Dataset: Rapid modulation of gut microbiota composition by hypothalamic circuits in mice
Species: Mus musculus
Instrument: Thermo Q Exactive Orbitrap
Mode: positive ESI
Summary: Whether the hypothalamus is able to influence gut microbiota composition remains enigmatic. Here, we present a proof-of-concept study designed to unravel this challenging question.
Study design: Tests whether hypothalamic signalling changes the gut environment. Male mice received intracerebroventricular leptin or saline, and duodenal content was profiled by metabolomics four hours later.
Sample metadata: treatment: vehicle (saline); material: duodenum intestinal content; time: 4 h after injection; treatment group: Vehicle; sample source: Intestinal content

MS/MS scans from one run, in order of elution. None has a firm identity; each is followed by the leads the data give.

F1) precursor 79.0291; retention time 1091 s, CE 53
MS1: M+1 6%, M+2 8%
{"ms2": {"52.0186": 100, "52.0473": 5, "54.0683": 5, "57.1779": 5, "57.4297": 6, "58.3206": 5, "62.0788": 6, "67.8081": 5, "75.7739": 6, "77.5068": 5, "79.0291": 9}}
The ion is C4H3N2+. Confidence 0.95.
Assigned peaks: 52.0186 = C3H2N+ (loss of HCN) | 79.0291 = C4H3N2+ (precursor)

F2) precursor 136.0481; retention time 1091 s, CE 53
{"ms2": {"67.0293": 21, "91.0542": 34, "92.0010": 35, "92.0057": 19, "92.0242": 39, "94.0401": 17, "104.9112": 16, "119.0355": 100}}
The ion is C4H7N3NaO+. This ion alone may not settle the call. The spectrum may be mixed.

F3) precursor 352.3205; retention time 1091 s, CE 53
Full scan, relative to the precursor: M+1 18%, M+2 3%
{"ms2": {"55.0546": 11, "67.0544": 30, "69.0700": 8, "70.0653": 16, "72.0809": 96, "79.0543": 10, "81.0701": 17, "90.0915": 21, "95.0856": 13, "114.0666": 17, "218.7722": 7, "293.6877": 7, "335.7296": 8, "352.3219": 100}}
[M+H]+ of C22H41NO2; a weak lead is 2-(dimethylamino)ethyl (9Z,12Z)-octadeca-9,12-dienoate, CCCCCC=CCC=CCCCCCCCC(=O)OCCN(C)C or something close to it. Confidence 0.56.
Chance of each structure for C22H41NO2 [M+H]+: 2-(dimethylamino)ethyl (9Z,12Z)-octadeca-9,12-dienoate, CCCCCC=CCC=CCCCCCCCC(=O)OCCN(C)C, p=0.56 | N-(1-hydroxybutan-2-yl)octadeca-9,12-dienamide, CCCCCC=CCC=CCCCCCCCC(=O)NC(CC)CO, p=0.05 | none of these, p=0.39
Assigned peaks: 55.0546 = C4H7+ | 67.0544 = C5H7+ | 69.0700 = C5H9+ | 70.0653 = C4H8N+ | 72.0809 = C4H10N+ | 79.0543 = C6H7+ | 81.0701 = C6H9+ | 90.0915 = C4H12NO+ | 95.0856 = C7H11+ | 352.3219 = C22H42NO2+ (precursor)

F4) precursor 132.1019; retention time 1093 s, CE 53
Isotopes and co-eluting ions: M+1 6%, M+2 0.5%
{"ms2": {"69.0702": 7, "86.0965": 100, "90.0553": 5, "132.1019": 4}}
[M+H]+ of C6H13NO2; a weak lead is Isoleucine, CCC(C)C(N)C(=O)O or something close to it. Confidence 0.53.
Chance of each structure for C6H13NO2 [M+H]+: Isoleucine, CCC(C)C(N)C(=O)O, p=0.35 | Leucine, CC(C)CC(N)C(=O)O, p=0.09 | Norleucine, CCCCC(N)C(=O)O, p=0.03 | none of these, p=0.53
Assigned peaks: 69.0702 = C5H9+ (loss of CH5NO2) | 86.0965 = C5H12N+ (loss of CH2O2) | 90.0553 = C3H8NO2+ (loss of C3H6) | 132.1019 = C6H14NO2+ (precursor)

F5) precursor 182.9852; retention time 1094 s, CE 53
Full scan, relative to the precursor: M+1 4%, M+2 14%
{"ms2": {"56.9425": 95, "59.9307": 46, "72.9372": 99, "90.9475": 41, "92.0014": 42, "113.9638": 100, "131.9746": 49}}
Reads as inorganic or metal-containing ion. Confidence 0.80.

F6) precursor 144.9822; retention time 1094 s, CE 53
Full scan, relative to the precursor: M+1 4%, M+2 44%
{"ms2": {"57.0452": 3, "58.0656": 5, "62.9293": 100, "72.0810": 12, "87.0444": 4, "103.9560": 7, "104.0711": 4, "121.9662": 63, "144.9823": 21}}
Reads as inorganic or metal-containing ion. Confidence 0.80.

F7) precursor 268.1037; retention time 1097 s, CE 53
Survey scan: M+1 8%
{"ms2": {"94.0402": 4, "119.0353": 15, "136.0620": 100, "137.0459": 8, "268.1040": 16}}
Likely Adenosine, Nc1ncnc2c1ncn2C1OC(CO)C(O)C1O (C10H13N5O4, [M+H]+). Confidence 0.84.
Chance of each structure for C10H13N5O4 [M+H]+: Adenosine, Nc1ncnc2c1ncn2C1OC(CO)C(O)C1O, p=0.84 | none of these, p=0.16
Assigned peaks: 119.0353 = C5H3N4+ | 136.0620 = C5H6N5+ protonated adenine | 137.0459 = C5H5N4O+ | 268.1040 = C10H14N5O4+ (precursor)

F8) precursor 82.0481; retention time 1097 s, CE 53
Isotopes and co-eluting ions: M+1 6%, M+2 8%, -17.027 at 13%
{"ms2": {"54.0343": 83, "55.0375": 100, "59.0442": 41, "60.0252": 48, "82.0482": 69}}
The ion is C4H5N2+. The selected precursor is its M+1 isotope peak.
